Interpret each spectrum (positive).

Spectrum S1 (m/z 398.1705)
strong (>30%): 398.170 [C21H24N3O5+ precursor] 255.113 [C15H15N2O2+] 227.119 [C14H15N2O+] 213.123 [C10H17N2O3+]
medium (5-30%): 283.107 [C16H15N2O3+] 228.121 214.126 209.109 [C14H13N2+] 140.071 [C7H10NO2+] 116.072 [C5H10NO2+]
Interpretation: C21H24N3O5+; most likely C21H23N3O5 as [M+H]+. No structure assigned. Estimated probability 0.82. RT 200 s.
Structure candidates for C21H23N3O5 [M+H]+, most likely first: O=C(Cc1c[nH]c2ccccc12)C(=O)N1CCCC1C(=O)N1CCCC1C(=O)O (in silico), p=21% | other, p=79%

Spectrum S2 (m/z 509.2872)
strong (>30%): 509.288 [C23H45N2O8S+ precursor] 507.271
medium (5-30%): 494.257 476.244 396.247 384.274 [C21H38NO5+] 382.258 259.192 [C14H27O4+] 182.119 [C10H16NO2+] 126.023 [C2H8NO3S+]
Interpretation: C23H45N2O8S+; most likely C23H44N2O8S as [M+H]+. No structure assigned. Estimated probability 0.86. RT 237 s.
Structure candidates for C23H44N2O8S [M+H]+, most likely first: C[N+](C)(C)CC(CC(=O)[O-])OC(=O)CCCCCCCCCCCCC(=O)NCCS(=O)(=O)O (in silico), p=21% | other, p=79%

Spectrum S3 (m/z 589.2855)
strong (>30%): 496.274 478.263 474.223 [C24H32N3O7+] 460.251 335.236 [C24H31O+] 246.113 [C14H16NO3+] 218.118 [C13H16NO2+]
medium (5-30%): 345.180 209.135 208.065
Interpretation: C29H41N4O9+; most likely C29H40N4O9 as [M+H]+. No structure assigned. A better scan would help confirm this. Estimated probability 0.86. RT 196 s.

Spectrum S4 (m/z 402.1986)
strong (>30%): 402.204 [C21H28N3O5+ precursor] 287.142 140.071 [C7H10NO2+] 116.072 [C5H10NO2+]
medium (5-30%): 288.145 270.185 [C18H24NO+] 160.044 130.050 [C5H8NO3+] 120.083 112.074 [C6H10NO+]
Interpretation: Ion formula probably C21H28N3O5+. A better scan would help confirm this. Estimated probability 0.74. RT 192 s.

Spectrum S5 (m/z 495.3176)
strong (>30%): 213.124 [C10H17N2O3+]
medium (5-30%): 480.279 462.271 337.251 317.248 [C21H33O2+] 312.194 [C15H26N3O4+] 214.126 197.131 [C15H17+] 184.073 126.022
Interpretation: Ion formula probably C25H43N4O6+. Estimated probability 0.62. RT 240 s.

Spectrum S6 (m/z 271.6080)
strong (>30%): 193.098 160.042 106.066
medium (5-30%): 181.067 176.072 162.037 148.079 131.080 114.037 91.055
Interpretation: No annotation. RT 206 s.

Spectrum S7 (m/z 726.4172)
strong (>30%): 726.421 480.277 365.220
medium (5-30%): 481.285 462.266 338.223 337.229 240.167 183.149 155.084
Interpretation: No annotation. RT 226 s.

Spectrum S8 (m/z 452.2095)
strong (>30%): 434.200 [C23H32NO5S+ (H2O lost)] 313.178 [C20H25O3+] 267.175 116.071 [C5H10NO2+]
medium (5-30%): 433.331 341.169 268.177 211.111 [C15H15O+] 122.025 [C3H8NO2S+] 120.082 [C8H10N+]
Interpretation: C23H34NO6S+; most likely C23H33NO6S as [M+H]+. No structure assigned. Estimated probability 0.87. RT 211 s.

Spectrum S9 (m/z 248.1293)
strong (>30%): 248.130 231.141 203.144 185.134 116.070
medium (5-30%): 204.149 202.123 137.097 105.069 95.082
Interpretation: Composition C14H18NO3+; not identified further. A better scan would help confirm this. RT 228 s.

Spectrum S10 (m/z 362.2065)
strong (>30%): 362.208 [C19H28N3O4+ precursor] 247.143 [C14H19N2O2+] 116.071 [C5H10NO2+]
medium (5-30%): 360.189 263.141 [C14H19N2O3+ (C5H9NO lost)] 248.124 229.154 [C11H21N2O3+] 220.135 160.043 120.079 [C8H10N+]
Interpretation: Ion formula probably C19H28N3O4+. Estimated probability 0.60. RT 194 s.
Structure candidates for C19H27N3O4 [M+H]+, most likely first: Val-Phe-Pro, CC(C)C(N)C(=O)NC(Cc1ccccc1)C(=O)N1CCCC1C(=O)O, p=12% | Phe-Val-Pro, CC(C)C(NC(=O)C(N)Cc1ccccc1)C(=O)N1CCCC1C(=O)O, p=8% | CCCC(N)C(=O)NC(Cc1ccccc1)C(=O)N1CCCC1C(=O)O (in silico), p=8% | other, p=72%

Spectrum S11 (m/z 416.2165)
strong (>30%): 301.154 [C17H21N2O3+] 154.086 [C8H12NO2+] 126.091 [C7H12NO+]
medium (5-30%): 416.220 [C22H30N3O5+ precursor] 302.157 273.157 237.147 [C14H21O3+] 227.116 [C14H15N2O+] 155.088 116.071 [C5H10NO2+]
Interpretation: C22H30N3O5+; most likely C22H29N3O5 as [M+H]+. No structure assigned. A better scan would help confirm this. Estimated probability 0.89. RT 214 s.
Structure candidates for C22H29N3O5 [M+H]+, most likely first: CCC(=O)N1CCCC1C(=O)NC(Cc1ccccc1)C(=O)N1CCCC1C(=O)O (in silico), p=10% | other, p=90%

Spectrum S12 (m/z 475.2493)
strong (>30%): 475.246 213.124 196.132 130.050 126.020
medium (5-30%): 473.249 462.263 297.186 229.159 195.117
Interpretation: Unknown. RT 237 s.

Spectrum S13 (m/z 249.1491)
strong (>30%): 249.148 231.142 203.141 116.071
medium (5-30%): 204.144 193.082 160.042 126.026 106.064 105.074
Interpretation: Composition C15H21O3+; not identified further. RT 222 s.

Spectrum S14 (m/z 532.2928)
strong (>30%): 514.282 [C26H44NO7S+ (H2O lost)] 496.272 [C26H42NO6S+ (2 H2O lost)] 479.268 [C23H43O8S+ (C3H3N lost)] 478.259 [C26H40NO5S+ (3 H2O lost)] 460.248 335.236 [C24H31O+] 317.229 213.123 126.024 [C2H8NO3S+]
medium (5-30%): 227.140
Interpretation: C26H46NO8S+; most likely C26H45NO8S as [M+H]+. No structure assigned. Likely class: Steroids and steroid derivatives. A better scan would help confirm this. Estimated probability 0.86. RT 193 s.

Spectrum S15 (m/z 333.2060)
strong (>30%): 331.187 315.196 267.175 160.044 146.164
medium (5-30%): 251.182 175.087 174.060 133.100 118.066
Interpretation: Precursor loses H2O to 315.196. Small ions: 146.164 C7H20N3+. RT 228 s.

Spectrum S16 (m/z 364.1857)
strong (>30%): 364.187 [C18H26N3O5+ precursor] 336.191 [C17H26N3O4+ (CO lost)] 160.043
medium (5-30%): 349.203 292.199 [C16H26N3O2+ (C2O3 lost)] 239.139 [C12H19N2O3+] 221.127 [C12H17N2O2+] 193.132 [C11H17N2O+] 116.069 [C5H10NO2+] 105.033 [C7H5O+]
Interpretation: Ion formula probably C18H26N3O5+. A better scan would help confirm this. Estimated probability 0.89. RT 212 s.

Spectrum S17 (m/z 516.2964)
strong (>30%): 480.276 [C26H42NO5S+ (2 H2O lost)] 478.261 462.269 [C26H40NO4S+ (3 H2O lost)] 213.124
medium (5-30%): 514.285 477.254 463.273 337.256 209.133 126.022 [C2H8NO3S+]
Interpretation: Ion formula probably C26H46NO7S+. Likely class: Steroids and steroid derivatives. Estimated probability 0.65. RT 213 s.
Structure candidates for C26H45NO7S [M+H]+, most likely first: CC(CCC(=O)NCCS(=O)(=O)O)C1CCC2C3(O)CCC4CC(O)CCC4(C)C3CC(O)C12C, p=7% | CC(CCC(=O)NCCS(=O)(=O)O)C1CCC2C3CC(O)C4CC(O)CCC4(C)C3CC(O)C12C, p=5% | taurohyocholic acid, CC(CCC(=O)NCCS(=O)(=O)O)C1CCC2C3C(O)C(O)C4CC(O)CCC4(C)C3CCC12C, p=3% | other, p=85%

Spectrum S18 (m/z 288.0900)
strong (>30%): 288.090 [C12H18NO5S+ precursor] 228.070 [C10H14NO3S+ (C2H4O2 lost)] 172.007 [C6H6NO3S+]
medium (5-30%): 270.082 [C12H16NO4S+ (H2O lost)] 268.154 229.075 214.016 [C8H8NO4S+ (C4H10O lost)] 186.059 [C8H12NO2S+] 145.033 [C6H9O2S+] 126.021 [C2H8NO3S+]
Interpretation: Ion formula probably C12H18NO5S+. Estimated probability 0.84. RT 202 s.

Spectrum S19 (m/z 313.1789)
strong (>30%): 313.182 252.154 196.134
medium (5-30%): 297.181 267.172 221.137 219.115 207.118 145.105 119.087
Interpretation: Ion formula probably C20H25O3+. A better scan would help confirm this. Much of the strong signal is not assigned to this ion. RT 197 s.

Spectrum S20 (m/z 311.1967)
strong (>30%): 196.134 [C11H18NO2+] 168.141
medium (5-30%): 291.190 267.173 211.142 [C11H19N2O2+] 197.142 183.117 [C14H15+] 120.078 99.079 [C6H11O+] 95.087 [C7H11+]
Interpretation: C16H27N2O4+; most likely C16H26N2O4 as [M+H]+. No structure assigned. A better scan would help confirm this. Estimated probability 0.73. RT 224 s.

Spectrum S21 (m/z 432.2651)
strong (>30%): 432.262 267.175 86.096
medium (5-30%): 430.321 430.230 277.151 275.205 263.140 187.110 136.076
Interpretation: Small ions: 86.096 C5H12N+. RT 212 s.

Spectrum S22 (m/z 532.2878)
strong (>30%): 530.305 529.258 514.290 513.270 512.269 496.272 [C26H42NO6S+ (2 H2O lost)] 478.260 [C26H40NO5S+ (3 H2O lost)] 460.253 [C26H38NO4S+ (H8O4 lost)] 387.251 [C24H35O4+] 126.021 [C2H8NO3S+]
Interpretation: C26H46NO8S+; most likely C26H45NO8S as [M+H]+. No structure assigned. Likely class: Steroids and steroid derivatives. A better scan would help confirm this. Estimated probability 0.89. RT 241 s.
Structure candidates for C26H45NO8S [M+H]+, most likely first: CC(CCC(=O)NCCS(=O)(=O)O)C1CCC2C3C(O)CC4C(O)C(O)CCC4(C)C3CC(O)C12C, p=9% | CC(CCC(=O)NCCS(=O)(=O)O)C1CCC2(O)C3C(O)CC4CC(O)CC(O)C4(C)C3CCC12C, p=5% | CCC12CCC(O)CC1C(O)C(O)C1C3CCC(C(C)CCC(=O)NCCS(=O)(=O)O)C3C(O)CC12, p=3% | other, p=83%

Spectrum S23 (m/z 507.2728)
strong (>30%): 507.273 [C23H43N2O8S+ precursor]
medium (5-30%): 382.258 221.155 209.135 [C13H21S+] 126.021 [C2H8NO3S+]
weak (<5%): 383.258 331.189 222.160 203.143 [C14H19O+] 145.103 [C8H17S+]
Interpretation: Ion formula probably C23H43N2O8S+. Estimated probability 0.54. RT 224 s.
Structure candidates for C23H42N2O8S [M+H]+, most likely first: C[N+](C)(C)CC(CC(=O)[O-])OC(=O)CCCCCCCC=CCCCC(=O)NCCS(=O)(=O)O (in silico), p=19% | other, p=81%

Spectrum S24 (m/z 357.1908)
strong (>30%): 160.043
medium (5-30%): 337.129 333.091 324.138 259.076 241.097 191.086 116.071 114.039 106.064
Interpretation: Ion formula probably C18H29O7+. Another ion of the same compound would help confirm this. Much of the strong signal is not assigned to this ion. RT 243 s.

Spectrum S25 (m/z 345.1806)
strong (>30%): 230.118 [C14H16NO2+] 202.124 [C13H16NO+]
medium (5-30%): 231.118 203.126
Interpretation: C19H25N2O4+; most likely C19H24N2O4 as [M+H]+. No structure assigned. Estimated probability 0.73. RT 225 s.
Structure candidates for C19H24N2O4 [M+H]+, most likely first: CC(C)C(NC(=O)C=Cc1ccccc1)C(=O)N1CCCC1C(=O)O, p=16% | O=C(O)C1CCCN1C(=O)C1CCCN1C(=O)CCc1ccccc1 (in silico), p=7% | other, p=77%

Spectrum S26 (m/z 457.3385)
strong (>30%): 457.338 [C23H45N4O5+ precursor] 326.248 [C22H32NO+] 245.186 [C12H25N2O3+] 231.170 [C11H23N2O3+] 227.178 [C17H23+] 213.161 [C11H21N2O2+] 185.165 [C10H21N2O+] 116.071 [C5H10NO2+] 86.097 [C5H12N+]
medium (5-30%): 199.183
Interpretation: C23H45N4O5+; most likely C23H44N4O5 as [M+H]+. No structure assigned. A better scan would help confirm this. Estimated probability 0.82. RT 231 s.

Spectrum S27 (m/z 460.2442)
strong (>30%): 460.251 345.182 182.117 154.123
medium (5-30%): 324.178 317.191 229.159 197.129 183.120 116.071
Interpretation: Small ions: 116.071 C5H10NO2+. RT 210 s.

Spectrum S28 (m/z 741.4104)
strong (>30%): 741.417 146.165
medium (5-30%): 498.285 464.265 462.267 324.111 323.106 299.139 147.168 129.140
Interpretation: Small ions: 146.165 C7H20N3+. RT 209 s.

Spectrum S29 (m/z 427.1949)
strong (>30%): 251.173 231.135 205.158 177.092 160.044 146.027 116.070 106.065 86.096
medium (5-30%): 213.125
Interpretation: Small ions: 116.070 C5H10NO2+, 106.065 C7H8N+, 86.096 C5H12N+. RT 242 s.

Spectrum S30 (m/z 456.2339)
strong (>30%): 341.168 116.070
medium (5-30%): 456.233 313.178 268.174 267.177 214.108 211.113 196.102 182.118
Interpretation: Small ions: 116.070 C5H10NO2+. Tentative formulas, best first: C21H34N3O8+, score 0.16. RT 211 s.

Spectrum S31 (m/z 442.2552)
strong (>30%): 327.192 [C16H27N2O5+] 228.123 [C11H18NO4+] 215.140 [C10H19N2O3+] 200.129 [C10H18NO3+] 116.071 [C5H10NO2+]
medium (5-30%): 442.257 [C21H36N3O7+ precursor] 328.195 229.122 [C15H17O2+] 117.074 86.097 [C5H12N+]
Interpretation: [M+H]+ of C21H35N3O7; a weak lead is COC(=O)CCC(=O)NC(CC(C)C)C(=O)NC(C(=O)N1CCCC1C(=O)O)C(C)C or something close to it. Likely class: Carboxylic acids and derivatives. Estimated probability 0.52. RT 197 s.
Structure candidates for C21H35N3O7 [M+H]+, most likely first: COC(=O)CCC(=O)NC(CC(C)C)C(=O)NC(C(=O)N1CCCC1C(=O)O)C(C)C, p=11% | CC(C)CC(NC(=O)CCCC(=O)O)C(=O)NC(C(=O)N1CCCC1C(=O)O)C(C)C (in silico), p=3% | other, p=86%

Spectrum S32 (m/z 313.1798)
strong (>30%): 313.178 [C20H25O3+ precursor] 267.175 [C19H23O+ (CH2O2 lost)] 211.112 [C15H15O+]
medium (5-30%): 268.178 197.094 [C14H13O+] 196.136 187.112 [C13H15O+] 181.103 169.104 116.071
Interpretation: Composition C20H25O3+; not identified further. A better scan would help confirm this. Estimated probability 0.94. RT 234 s.

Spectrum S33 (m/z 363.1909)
strong (>30%): 160.043 116.072 [C5H10NO2+]
medium (5-30%): 361.140 323.110 263.140 [C14H19N2O3+] 247.142 [C14H19N2O2+] 220.132 [C13H18NO2+] 128.052 120.082 [C8H10N+] 105.033 [C7H5O+]
Interpretation: Ion formula probably C19H27N2O5+. Estimated probability 0.58. RT 195 s.
Structure candidates for C19H26N2O5 [M+H]+, most likely first: CC(C)(C)OC(=O)NC(Cc1ccccc1)C(=O)N1CCCC1C(=O)O, p=38% | other, p=62%

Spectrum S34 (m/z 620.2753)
strong (>30%): 520.269 481.280 480.278 462.269 324.142 126.023 [C2H8NO3S+]
medium (5-30%): 498.289 463.269 431.264 217.135
Interpretation: C29H42N5O8S+; most likely C29H41N5O8S as [M+H]+. No structure assigned. A better scan would help confirm this. Estimated probability 0.79. RT 231 s.
Structure candidates for C29H41N5O8S [M+H]+, most likely first: CSCCC(NC(=O)C(N)CCC(=O)O)C(=O)N1CCCC1C(=O)NC(Cc1ccccc1)C(=O)N1CCCC1C(=O)O (in silico), p=16% | other, p=84%

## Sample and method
Sample origin: Mus musculus
Acquired on: maXis
Preparation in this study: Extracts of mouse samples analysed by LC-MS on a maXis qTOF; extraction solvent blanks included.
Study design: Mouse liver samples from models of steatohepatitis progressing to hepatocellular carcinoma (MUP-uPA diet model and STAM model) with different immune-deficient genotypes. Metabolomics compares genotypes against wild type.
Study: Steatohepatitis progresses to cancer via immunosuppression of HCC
